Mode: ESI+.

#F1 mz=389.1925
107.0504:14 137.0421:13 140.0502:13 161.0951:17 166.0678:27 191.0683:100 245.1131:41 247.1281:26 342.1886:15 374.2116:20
No formula scored well. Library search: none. It comes off at 3.9 min.

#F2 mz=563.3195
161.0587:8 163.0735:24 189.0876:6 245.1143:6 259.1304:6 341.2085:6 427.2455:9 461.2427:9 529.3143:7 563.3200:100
No formula scored well. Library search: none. It comes off at 3.5 min.

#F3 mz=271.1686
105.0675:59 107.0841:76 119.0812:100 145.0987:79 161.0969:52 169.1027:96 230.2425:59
Tentative composition C18H23O2+. A better scan would help confirm this. It comes off at 3.3 min.

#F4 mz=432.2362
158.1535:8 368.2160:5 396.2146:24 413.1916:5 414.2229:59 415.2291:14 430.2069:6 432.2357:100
Losses from the precursor: H2O to 414.2229, 2 H2O to 396.2146. Candidate ion formulas, none certain: C19H34N3O8+ 0.11. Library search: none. It comes off at 3.3 min.

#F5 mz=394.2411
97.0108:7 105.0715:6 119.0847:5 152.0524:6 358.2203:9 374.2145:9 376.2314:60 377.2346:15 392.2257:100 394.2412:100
Tentative composition C22H36NO3S+. A better scan would help confirm this. It comes off at 3.0 min.

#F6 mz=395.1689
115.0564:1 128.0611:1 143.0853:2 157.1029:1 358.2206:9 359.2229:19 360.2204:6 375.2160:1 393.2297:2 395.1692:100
Composition C18H28NaO8+; not identified further. This ion alone may not settle the call. It comes off at 3.4 min.

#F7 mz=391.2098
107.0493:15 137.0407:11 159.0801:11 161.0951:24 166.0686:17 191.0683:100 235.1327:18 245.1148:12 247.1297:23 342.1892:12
No formula scored well. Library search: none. It comes off at 3.9 min.

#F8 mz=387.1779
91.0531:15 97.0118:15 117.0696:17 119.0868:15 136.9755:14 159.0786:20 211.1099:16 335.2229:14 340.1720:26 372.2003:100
Tentative composition C20H28NaO6+. Some main peaks are unassigned, so the spectrum may be mixed. It comes off at 3.1 min.

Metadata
Organism or sample type: Cyanobacteria
Instrument: maXis
Project: Cyanobacteria Plate 32 33 34
